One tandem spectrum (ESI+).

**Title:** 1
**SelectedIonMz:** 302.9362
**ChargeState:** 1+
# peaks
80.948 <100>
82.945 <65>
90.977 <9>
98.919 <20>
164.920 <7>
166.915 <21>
Likely inorganic or metal-containing ion. It comes off at 36 s.

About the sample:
Source given for the study: environmental samples
Acquired on: Q Exactive
Preparation in this study: Seawater filtered (0.2 um Sterivex), acidified to pH 2, extracted on PPL cartridges, eluted with methanol; analysed by UHPLC-Q Exactive orbitrap LC-MS/MS.
Setting: dark incubation experiment
Material: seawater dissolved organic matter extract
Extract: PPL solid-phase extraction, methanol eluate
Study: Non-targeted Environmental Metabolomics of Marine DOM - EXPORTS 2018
